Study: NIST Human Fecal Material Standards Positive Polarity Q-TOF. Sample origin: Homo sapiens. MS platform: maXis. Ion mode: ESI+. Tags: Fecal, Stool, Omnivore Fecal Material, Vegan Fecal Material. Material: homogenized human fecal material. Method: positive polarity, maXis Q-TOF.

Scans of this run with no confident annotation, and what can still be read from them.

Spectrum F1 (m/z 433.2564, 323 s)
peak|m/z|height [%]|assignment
1|95.0856|4.3|C7H11+
2|107.0822|3.8|
3|121.0999|4.8|C9H13+
4|135.1139|3.7|
5|145.1001|4.2|C11H13+
6|147.1140|4.8|
7|149.1305|5.8|C11H17+
8|161.1293|5.9|
9|165.0880|5.3|
10|175.1452|4.0|
11|255.2098|9.5|C19H27+
12|273.2189|9.2|
13|329.2082|4.7|
14|331.2235|10.2|
15|333.2420|4.2|C21H33O3+
16|357.2752|6.0|
17|373.2336|14.7|
18|375.2511|8.7|C23H35O4+
19|397.3160|4.6|
20|431.2421|15.8|
21|431.3242|5.6|
22|433.2561|100.0|C23H38NaO6+ precursor
Best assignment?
C23H38NaO6+; most likely C23H38O6 as [M+Na]+. No structure assigned.

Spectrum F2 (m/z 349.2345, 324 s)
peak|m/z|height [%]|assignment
1|107.0838|11.7|C8H11+
2|113.0570|5.3|C6H9O2+
3|119.0842|6.2|C9H11+
4|135.1146|6.4|C10H15+
5|147.1134|5.6|C11H15+
6|165.0857|10.9|
7|289.2149|7.2|C19H29O2+
8|315.2289|7.5|
9|347.2171|7.7|
10|347.2553|5.3|
11|349.2350|100.0|C21H33O4+ precursor
What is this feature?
Ion formula probably C21H33O4+.
Possible structures for C21H32O4 [M+H]+ (probability): Alfadolone, CC12CC(=O)C3C(CCC4CC(O)CCC43C)C1CCC2C(=O)CO, p=0.47; none of these, p=0.53

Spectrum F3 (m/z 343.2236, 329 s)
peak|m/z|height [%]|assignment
1|81.0679|3.3|C6H9+
2|95.0830|4.0|C7H11+
3|103.0521|3.4|C8H7+
4|109.0986|3.0|C8H13+
5|112.0741|7.7|
6|113.0742|2.1|
7|121.0990|3.3|C9H13+
8|123.0784|1.9|C8H11O+
9|131.0466|12.0|C9H7O+
10|132.0494|7.8|
11|135.1143|2.1|C10H15+
12|137.1307|2.3|C10H17+
13|149.0946|2.2|C10H13O+
14|161.0570|3.4|C10H9O2+
15|175.1432|2.5|
16|179.1224|1.8|
17|180.1359|3.3|
18|341.2088|3.4|
19|343.2231|100.0|C22H31O3+ precursor
Identity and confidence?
Ion formula probably C22H31O3+. This scan alone may not settle the call.

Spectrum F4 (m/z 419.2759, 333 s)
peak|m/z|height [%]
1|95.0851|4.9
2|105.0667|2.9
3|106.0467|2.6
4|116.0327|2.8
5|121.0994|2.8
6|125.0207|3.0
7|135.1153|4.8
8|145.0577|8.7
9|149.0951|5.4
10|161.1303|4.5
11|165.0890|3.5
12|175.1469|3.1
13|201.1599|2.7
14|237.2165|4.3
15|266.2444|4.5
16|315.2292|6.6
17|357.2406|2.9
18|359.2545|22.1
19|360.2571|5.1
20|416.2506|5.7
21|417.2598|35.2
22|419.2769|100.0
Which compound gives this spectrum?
Ion formula probably C23H40NaO5+. This scan alone may not settle the call.

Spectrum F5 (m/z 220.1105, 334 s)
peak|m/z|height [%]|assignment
1|65.0379|2.4|
2|92.0476|26.0|C6H6N+
3|93.0538|4.4|
4|103.0528|1.1|
5|115.0516|33.4|C9H7+
6|116.0571|5.1|
7|128.0597|65.8|
8|129.0631|5.2|
9|142.0631|25.2|C10H8N+ (piece *N=C1CC=Cc2ccccc21)
10|143.0706|100.0|
11|144.0738|7.9|
12|155.0596|2.7|
13|178.0748|2.6|
14|179.0833|1.3|
15|202.0760|5.6|
16|203.0825|5.9|C16H11+
17|204.0803|11.2|C15H10N+
18|205.0873|8.8|
19|206.0891|1.1|
20|217.0862|2.5|
21|218.0938|6.3|
22|220.1102|63.7|C16H14N+ precursor
What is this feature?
Likely N-phenyl-2H-naphthalen-1-imine, C1=Cc2ccccc2C(=Nc2ccccc2)C1 (C16H13N, [M+H]+). Class: Naphthalenes.
Possible structures for C16H13N [M+H]+ (probability): N-phenyl-2H-naphthalen-1-imine, C1=Cc2ccccc2C(=Nc2ccccc2)C1, p=0.72; N-phenyl-1H-naphthalen-2-imine, C1=Cc2ccccc2CC1=Nc1ccccc1, p=0.06; none of these, p=0.22

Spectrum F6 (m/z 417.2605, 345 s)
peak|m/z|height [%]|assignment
1|95.0834|2.0|
2|107.0828|1.8|
3|109.0998|1.7|C8H13+
4|133.0994|1.4|C10H13+
5|135.1158|2.5|C10H15+
6|145.0981|1.2|
7|147.1145|1.1|
8|159.1159|1.6|C12H15+
9|161.1314|2.0|C12H17+
10|313.2124|3.4|
11|315.2281|9.9|
12|316.2304|2.7|
13|317.2437|1.6|
14|339.2278|4.5|
15|340.2340|1.1|
16|355.2247|2.4|
17|357.2380|19.1|
18|358.2437|5.6|
19|359.2527|2.5|
20|415.2448|9.4|
21|415.3001|1.1|
22|417.2611|100.0|C23H38NaO5+ precursor
Which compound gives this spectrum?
C23H38NaO5+; most likely C23H38O5 as [M+Na]+. No structure assigned. This scan alone may not settle the call.

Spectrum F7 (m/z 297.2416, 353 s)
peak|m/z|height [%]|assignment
1|79.0531|32.3|C6H7+
2|81.0680|41.0|C6H9+
3|83.0473|29.4|C5H7O+
4|93.0680|73.4|C7H9+
5|95.0835|81.6|C7H11+
6|97.0618|36.9|C6H9O+
7|97.0994|38.2|C7H13+
8|99.0796|19.8|C6H11O+
9|105.0668|32.0|C8H9+
10|107.0843|73.2|C8H11+
11|109.0992|69.6|C8H13+
12|119.0825|28.5|C9H11+
13|121.0991|60.1|C9H13+
14|135.1152|33.8|C10H15+
15|139.1102|100.0|C9H15O+
16|147.1147|44.2|C11H15+
17|149.1295|45.9|C11H17+
18|151.1091|21.0|C10H15O+
19|159.1155|19.5|C12H15+
20|165.1282|18.3|
21|167.1406|33.6|C11H19O+
22|251.2366|22.6|C17H31O+
What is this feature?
A weak lead: FA 18:2;O, C18H32O3, [M+H]+.

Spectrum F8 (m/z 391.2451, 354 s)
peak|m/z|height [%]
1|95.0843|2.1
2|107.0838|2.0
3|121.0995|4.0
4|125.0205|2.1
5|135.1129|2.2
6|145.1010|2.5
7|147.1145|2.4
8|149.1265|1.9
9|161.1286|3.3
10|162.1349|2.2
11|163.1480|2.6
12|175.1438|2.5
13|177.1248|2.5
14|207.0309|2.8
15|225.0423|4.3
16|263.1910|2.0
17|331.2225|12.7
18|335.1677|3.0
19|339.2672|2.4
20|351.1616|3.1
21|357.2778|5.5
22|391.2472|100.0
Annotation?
Ion formula probably C23H35O5+.

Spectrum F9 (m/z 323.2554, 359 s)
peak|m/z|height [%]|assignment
1|69.0695|30.9|C5H9+
2|81.0681|45.3|
3|83.0843|50.1|C6H11+
4|93.0682|39.6|
5|95.0838|59.8|
6|97.0631|35.8|
7|97.0990|62.3|C7H13+
8|107.0836|58.3|
9|109.0990|35.7|
10|111.0786|30.4|
11|121.0992|81.4|
12|125.0930|39.1|
13|135.1151|98.8|C10H15+
14|139.1109|56.5|C9H15O+
15|149.1320|100.0|C11H17+
16|163.1463|40.9|C12H19+
17|167.1403|32.1|
18|177.1626|32.7|C13H21+
19|191.1774|31.3|
20|247.2399|72.3|C18H31+
21|265.2522|38.7|C18H33O+
22|323.2563|46.5|
Annotation?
Ion formula probably C18H36NaO3+.
Possible structures for C18H36O3 [M+Na]+ (probability): 18-hydroxyoctadecanoic acid, O=C(O)CCCCCCCCCCCCCCCCCO, p=0.24; 10(S)-Hydroxyoctadecanoic acid, CCCCCCCCC(O)CCCCCCCCC(=O)O, p=0.11; 9-hydroxy-octadecanoate, CCCCCCCCCC(O)CCCCCCCC(=O)O, p=0.04; 11-Hydroxystearic acid, CCCCCCCC(O)CCCCCCCCCC(=O)O, p=0.04; none of these, p=0.57

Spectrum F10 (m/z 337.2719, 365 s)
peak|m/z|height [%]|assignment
1|67.0535|18.2|C5H7+
2|81.0689|34.9|C6H9+
3|91.0518|17.2|C7H7+
4|93.0677|28.6|C7H9+
5|95.0469|32.0|C6H7O+
6|95.0835|47.6|C7H11+
7|105.0687|21.5|C8H9+
8|107.0839|23.3|C8H11+
9|109.0988|26.1|C8H13+
10|110.1022|9.2|
11|113.0578|100.0|C6H9O2+
12|119.0827|11.9|C9H11+
13|121.0992|30.8|C9H13+
14|123.1148|14.1|C9H15+
15|131.0822|26.8|C10H11+
16|133.0994|20.7|C10H13+
17|135.1143|45.9|C10H15+
18|145.1000|19.1|C11H13+
19|149.1301|13.3|C11H17+
20|219.2102|9.4|C16H27+
21|268.2990|53.7|
22|269.3015|9.1|
Best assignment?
Ion formula probably C21H37O3+.

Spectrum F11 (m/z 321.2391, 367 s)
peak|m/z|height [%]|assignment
1|67.0529|6.0|
2|79.0527|8.6|
3|81.0684|9.0|
4|91.0525|11.0|
5|93.0679|11.3|
6|95.0473|48.5|
7|95.0837|9.2|
8|105.0679|8.3|
9|107.0830|6.4|
10|109.0992|4.9|
11|113.0576|100.0|
12|114.0610|7.4|
13|117.0678|5.2|
14|119.0834|6.7|
15|121.0992|6.6|
16|131.0835|8.0|
17|133.0987|7.2|
18|135.1140|4.5|
19|145.0986|6.4|
20|147.1147|5.5|C11H15+
21|159.1144|5.1|
22|321.2395|21.9|C18H34NaO3+ precursor
What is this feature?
[M+Na]+ of C18H34O3; best candidate, uncertain: 10-Oxooctadecanoic acid, CCCCCCCCC(=O)CCCCCCCCC(=O)O. Class: Fatty Acyls. This ion alone may not settle the call.

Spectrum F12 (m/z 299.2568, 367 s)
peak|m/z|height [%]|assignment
1|71.0844|32.4|C5H11+
2|79.0528|19.6|C6H7+
3|81.0683|67.6|C6H9+
4|83.0843|20.2|C6H11+
5|91.0527|16.5|C7H7+
6|93.0686|10.6|C7H9+
7|95.0841|66.6|C7H11+
8|97.0991|14.8|C7H13+
9|105.0682|15.1|C8H9+
10|107.0830|30.6|C8H11+
11|109.0987|50.8|C8H13+
12|119.0835|16.5|C9H11+
13|121.0983|14.7|C9H13+
14|123.1147|66.6|C9H15+
15|133.0989|30.5|C10H13+
16|135.1151|10.4|C10H15+
17|141.1254|100.0|C9H17O+
18|147.1149|20.0|C11H15+
19|161.1305|13.1|C12H17+
20|169.1563|13.9|C11H21O+
21|245.2236|18.8|C18H29+
22|253.2508|18.1|C17H33O+
Annotation?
[M+H]+ of C18H34O3; best candidate, uncertain: 10-Oxooctadecanoic acid, CCCCCCCCC(=O)CCCCCCCCC(=O)O. Class: Fatty Acyls.
Possible structures for C18H34O3 [M+H]+ (probability): 10-Oxooctadecanoic acid, CCCCCCCCC(=O)CCCCCCCCC(=O)O, p=0.65; none of these, p=0.35

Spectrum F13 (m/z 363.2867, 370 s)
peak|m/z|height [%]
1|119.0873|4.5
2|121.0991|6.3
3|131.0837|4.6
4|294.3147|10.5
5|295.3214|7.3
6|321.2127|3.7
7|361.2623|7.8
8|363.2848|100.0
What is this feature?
The ion is C21H40NaO3+. This ion alone may not settle the call.

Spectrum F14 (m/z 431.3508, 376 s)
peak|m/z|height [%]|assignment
1|132.0995|5.2|
2|135.0787|3.3|
3|147.1142|4.3|C11H15+
4|149.0950|5.5|C10H13O+
5|151.0731|100.0|C9H11O2+
6|152.0759|10.4|
7|161.1304|4.0|
8|165.0890|7.3|C10H13O2+
9|177.0895|5.6|C11H13O2+
10|191.1030|7.5|C12H15O2+
11|217.1216|4.6|C14H17O2+
12|221.1152|5.7|C13H17O3+
13|255.2087|28.0|C19H27+
14|256.2094|4.4|
15|271.2041|5.9|C19H27O+
16|273.2199|30.4|C19H29O+
17|274.2229|3.5|
18|361.2707|12.0|C23H37O3+
19|362.2730|3.3|
20|415.3189|4.5|C27H43O3+
21|429.3168|12.0|
22|431.3471|3.7|C28H47O3+ precursor
What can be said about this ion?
Ion formula probably C28H47O3+.
Possible structures for C28H46O3 [M+H]+ (probability): Cc1c(O)cc2c(c1C)OC(C)(CCCC(C)CCCC(C)CCCC(C)C)CC2=O, p=0.08; Cc1c(O)cc2c(c1C)OC(C)(CCCC(C)CCCC(C)CCC1OC1(C)C)CC2 (in silico), p=0.07; none of these, p=0.85

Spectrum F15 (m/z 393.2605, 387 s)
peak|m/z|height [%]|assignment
1|132.0995|2.5|
2|145.0993|3.0|C11H13+
3|309.2601|3.7|
4|333.2385|16.4|
5|334.2431|2.8|
6|336.1839|2.3|
7|345.2368|10.4|C20H34NaO3+
8|346.2510|3.3|
9|391.2358|3.9|
10|391.3154|3.4|
11|393.2599|100.0|C21H38NaO5+ precursor
Annotation?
Ion formula probably C21H38NaO5+. This scan alone may not settle the call.
Possible structures for C21H38O5 [M+Na]+ (probability): 1,4r-diacetoxy-2r-hydroxy-n-heptadeca-16-ene, C=CCCCCCCCCCCCC(CC(O)COC(C)=O)OC(C)=O, p=0.07; 1,2r-diacetoxy-4r-hydroxy-n-heptadeca-16-ene, C=CCCCCCCCCCCCC(O)CC(COC(C)=O)OC(C)=O, p=0.03; none of these, p=0.90

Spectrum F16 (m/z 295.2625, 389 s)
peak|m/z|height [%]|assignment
1|67.0532|8.2|C5H7+
2|69.0681|13.5|C5H9+
3|79.0520|7.7|C6H7+
4|81.0678|12.2|C6H9+
5|91.0531|11.1|C7H7+
6|93.0666|7.6|
7|95.0480|59.9|C6H7O+
8|95.0828|36.2|C7H11+
9|97.0992|9.9|C7H13+
10|105.0668|9.2|C8H9+
11|107.0824|20.3|C8H11+
12|109.1004|7.8|C8H13+
13|113.0576|100.0|C6H9O2+
14|119.0839|18.8|C9H11+
15|121.1006|7.1|C9H13+
16|133.0996|11.8|C10H13+
17|135.1157|9.3|C10H15+
18|147.1154|7.7|C11H15+
19|161.1285|10.2|
20|175.1438|7.7|
21|279.2668|19.2|
22|295.2656|17.5|
Annotation?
C19H35O2+; most likely C19H34O2 as [M+H]+. No structure assigned.

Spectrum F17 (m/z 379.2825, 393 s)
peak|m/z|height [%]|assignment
1|79.0522|6.4|C6H7+
2|81.0315|9.6|C5H5O+
3|81.0688|14.7|C6H9+
4|91.0528|6.6|C7H7+
5|93.0672|11.6|C7H9+
6|95.0469|51.2|C6H7O+
7|95.0826|13.9|C7H11+
8|105.0697|8.2|C8H9+
9|109.0988|7.9|C8H13+
10|113.0578|100.0|C6H9O2+
11|114.0597|9.4|
12|119.0826|10.2|C9H11+
13|121.0627|7.1|C8H9O+
14|121.1007|14.4|C9H13+
15|131.0833|11.1|C10H11+
16|135.1149|17.5|C10H15+
17|149.1298|6.6|C11H17+
18|153.0918|6.4|
19|157.0988|7.5|C12H13+
20|219.2094|9.2|C16H27+
21|301.2501|8.2|C21H33O+
22|379.2811|9.3|C23H39O4+ precursor
What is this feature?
C23H39O4+; most likely C23H38O4 as [M+H]+. No structure assigned.
Possible structures for C23H38O4 [M+H]+ (probability): Persenone A, CCCCCC=CCC=CCCCCCC=CC(=O)CC(O)COC(C)=O, p=0.49; none of these, p=0.51

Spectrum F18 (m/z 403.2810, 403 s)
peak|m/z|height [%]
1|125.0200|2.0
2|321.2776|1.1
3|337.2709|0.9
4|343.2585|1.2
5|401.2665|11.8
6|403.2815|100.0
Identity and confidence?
C23H40NaO4+; most likely C23H40O4 as [M+Na]+. No structure assigned.

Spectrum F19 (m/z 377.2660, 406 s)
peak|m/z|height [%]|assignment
1|95.0455|3.6|C4H8NaO+
2|95.0838|2.5|
3|113.0578|21.7|
4|123.1149|4.6|
5|125.0188|8.2|C4H6NaO3+
6|173.1284|2.6|
7|295.2597|11.6|
8|377.2655|100.0|C21H38NaO4+ precursor
Best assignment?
Ion formula probably C21H38NaO4+.
Possible structures for C21H38O4 [M+Na]+ (probability): CCCCCCC=CCCCCCCCC(=O)CC(O)COC(C)=O (in silico), p=0.13; none of these, p=0.87

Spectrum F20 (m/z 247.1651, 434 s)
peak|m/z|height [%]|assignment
1|83.0594|6.5|C4H7N2+
2|107.0581|13.3|C6H7N2+
3|124.0857|100.0|C6H10N3+
4|125.0868|9.6|
5|148.0850|26.1|C8H10N3+
6|165.1114|13.7|C8H13N4+
7|217.0845|4.8|
Best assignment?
Ion formula probably C12H19N6+.

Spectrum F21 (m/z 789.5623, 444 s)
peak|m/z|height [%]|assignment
1|200.9492|0.5|
2|357.2772|2.2|C24H37O2+
3|358.2816|3.3|
4|359.2842|1.0|
5|378.9123|0.7|
6|397.2673|1.3|
7|398.2744|0.5|
8|415.2805|4.0|
9|433.2896|0.8|
10|786.5106|0.9|
11|787.5474|2.8|
12|789.5640|100.0|C48H78NaO7+ precursor
Best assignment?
Likely CC(CCC(=O)O)C1CCC2C3C(O)CC4CC(OC(=O)CCC(C)C5CCC6C7CCC8CC(O)CCC8(C)C7CC(O)C56C)CCC4(C)C3CCC12C or a close isomer (C48H78O7, [M+Na]+). Class: Steroids and steroid derivatives. This scan alone may not settle the call.
Possible structures for C48H78O7 [M+Na]+ (probability): CC(CCC(=O)O)C1CCC2C3C(O)CC4CC(OC(=O)CCC(C)C5CCC6C7CCC8CC(O)CCC8(C)C7CC(O)C56C)CCC4(C)C3CCC12C, p=0.13; CC(CCC(=O)OC1CCC2(C)C(CCC3C2CC(O)C2(C)C(C(C)CCC(=O)O)CCC32)C1)C1CCC2C3CCC4CC(O)CCC4(C)C3CC(O)C12C, p=0.07; CC(CCC(=O)OC1CCC2(C)C(C1)CC(O)C1C2CCC2(C)C(C(C)CCC(=O)O)CCC12)C1CCC2C3C(O)CC4CC(O)CCC4(C)C3CCC12C, p=0.05; CC(CCC(=O)OC1CC2CC(O)CCC2(C)C2CCC3(C)C(C(C)CCC(=O)O)CCC3C12)C1CCC2C3C(O)CC4CC(O)CCC4(C)C3CCC12C, p=0.03; none of these, p=0.72

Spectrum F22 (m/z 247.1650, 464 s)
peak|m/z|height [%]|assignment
1|83.0590|4.1|C4H7N2+
2|107.0588|11.3|C6H7N2+
3|124.0843|100.0|C6H10N3+
4|125.0853|5.0|
5|148.0846|25.5|C8H10N3+
6|165.1104|4.0|
7|189.1178|3.6|
Identity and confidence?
Ion formula probably C12H19N6+.
